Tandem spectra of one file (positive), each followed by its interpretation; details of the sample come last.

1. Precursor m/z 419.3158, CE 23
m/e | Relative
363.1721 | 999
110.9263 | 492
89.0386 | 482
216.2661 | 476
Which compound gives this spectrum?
Ion formula probably C26H43O4+. Much of the strong signal is not assigned to this ion. RT = 15.5 min

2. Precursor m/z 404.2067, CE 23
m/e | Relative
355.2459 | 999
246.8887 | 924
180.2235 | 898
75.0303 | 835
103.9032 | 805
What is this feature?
Ion formula probably C22H30NO6+. A better scan would help confirm this. Much of the strong signal is not assigned to this ion. RT = 15.5 min

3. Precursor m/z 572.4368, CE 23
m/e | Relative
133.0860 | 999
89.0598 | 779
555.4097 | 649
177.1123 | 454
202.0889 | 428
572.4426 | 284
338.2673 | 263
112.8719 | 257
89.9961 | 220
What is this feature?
Tentatively CCCCCCCCCCOCCOCCOCCOCCOCCOCCOCCOCCOCCO or a related isomer (C28H58O10, [M+NH4]+). The spectrum may be mixed. RT = 15.5 min.
Peak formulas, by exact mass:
- 89.0598 = C4H9O2+
- 133.0860 = C6H13O3+
- 177.1123 = C8H17O4+
- 555.4097 = C28H59O10+ loss of NH3
- 572.4426 = C28H62NO10+ (precursor)
Ranked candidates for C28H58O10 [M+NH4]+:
- CCCCCCCCCCOCCOCCOCCOCCOCCOCCOCCOCCOCCO: 0.39
- something else: 0.61

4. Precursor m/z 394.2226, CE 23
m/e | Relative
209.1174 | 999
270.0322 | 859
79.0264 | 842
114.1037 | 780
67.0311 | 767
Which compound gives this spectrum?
Ion formula probably C21H32NO6+. A better scan would help confirm this. RT = 15.5 min.
Peak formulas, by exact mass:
- 209.1174 = C12H17O3+

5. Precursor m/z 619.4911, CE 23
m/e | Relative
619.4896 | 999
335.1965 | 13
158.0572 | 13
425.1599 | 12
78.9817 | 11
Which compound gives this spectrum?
Ion formula probably C36H68NaO6+. A better scan would help confirm this. RT = 15.5 min

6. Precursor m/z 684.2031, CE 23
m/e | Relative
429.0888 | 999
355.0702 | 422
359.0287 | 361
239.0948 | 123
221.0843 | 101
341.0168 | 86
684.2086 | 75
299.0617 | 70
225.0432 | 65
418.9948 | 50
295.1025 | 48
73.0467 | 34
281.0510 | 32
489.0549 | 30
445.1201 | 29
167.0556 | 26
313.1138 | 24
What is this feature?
Likely siloxane background ion. RT = 15.5 min

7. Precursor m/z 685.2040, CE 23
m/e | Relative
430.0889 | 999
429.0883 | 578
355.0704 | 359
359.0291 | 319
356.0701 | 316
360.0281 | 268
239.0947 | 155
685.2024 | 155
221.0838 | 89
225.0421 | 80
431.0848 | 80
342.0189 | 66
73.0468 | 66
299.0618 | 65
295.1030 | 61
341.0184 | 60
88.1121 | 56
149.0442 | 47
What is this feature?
Likely siloxane background ion. RT = 15.5 min

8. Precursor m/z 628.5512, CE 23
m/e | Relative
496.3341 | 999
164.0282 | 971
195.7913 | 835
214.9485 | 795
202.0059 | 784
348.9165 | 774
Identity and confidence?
Ion formula probably C37H74NO6+. A better scan would help confirm this. Much of the strong signal is not assigned to this ion. RT = 15.6 min

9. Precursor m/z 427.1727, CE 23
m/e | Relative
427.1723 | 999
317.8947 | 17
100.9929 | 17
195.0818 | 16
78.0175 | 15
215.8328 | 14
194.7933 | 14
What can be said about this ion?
Ion formula probably C22H28NaO7+. A better scan would help confirm this. RT = 15.6 min

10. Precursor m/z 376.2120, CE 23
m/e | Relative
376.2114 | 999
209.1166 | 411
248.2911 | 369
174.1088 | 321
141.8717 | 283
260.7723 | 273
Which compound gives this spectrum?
Ion formula probably C21H30NO5+. A better scan would help confirm this. RT = 15.6 min

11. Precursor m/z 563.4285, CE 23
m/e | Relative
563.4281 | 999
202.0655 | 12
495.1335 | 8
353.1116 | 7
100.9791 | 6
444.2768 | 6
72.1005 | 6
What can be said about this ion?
Ion formula probably C32H60NaO6+. A better scan would help confirm this. RT = 15.6 min

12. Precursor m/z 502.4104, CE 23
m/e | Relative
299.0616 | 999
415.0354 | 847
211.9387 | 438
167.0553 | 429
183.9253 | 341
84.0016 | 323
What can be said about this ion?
Likely siloxane background ion. A better scan would help confirm this. The spectrum may be mixed. RT = 15.6 min

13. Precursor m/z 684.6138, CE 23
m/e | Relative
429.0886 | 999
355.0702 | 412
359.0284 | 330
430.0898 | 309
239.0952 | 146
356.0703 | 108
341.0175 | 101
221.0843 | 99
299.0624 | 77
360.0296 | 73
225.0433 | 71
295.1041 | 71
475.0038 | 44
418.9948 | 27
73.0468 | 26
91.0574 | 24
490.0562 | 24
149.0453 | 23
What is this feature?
Likely siloxane background ion. The spectrum may be mixed. RT = 15.6 min

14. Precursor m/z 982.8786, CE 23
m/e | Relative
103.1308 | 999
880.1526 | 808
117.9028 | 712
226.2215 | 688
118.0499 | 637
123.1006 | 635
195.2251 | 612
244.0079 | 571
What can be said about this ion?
Ion formula probably C63H116NO6+. A better scan would help confirm this. Much of the strong signal is not assigned to this ion. RT = 15.6 min

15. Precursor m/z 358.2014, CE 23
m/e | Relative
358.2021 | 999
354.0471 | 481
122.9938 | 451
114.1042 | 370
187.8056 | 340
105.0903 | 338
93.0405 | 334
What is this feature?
Ion formula probably C21H28NO4+. A better scan would help confirm this. RT = 15.6 min

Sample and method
Organism or sample type: Homo sapiens
Instrument: Thermo Orbitrap Exploris 240
Sample: time: 24 hours post infection; treatment: mock infection; strain: HFF-hTERT fibroblasts; material: cultured fibroblast cells; infection status: Uninfected; chromatography: Reversed phase; Phenomenex Kinetex C18 (100 x 2.1mm,2.6um)
Title: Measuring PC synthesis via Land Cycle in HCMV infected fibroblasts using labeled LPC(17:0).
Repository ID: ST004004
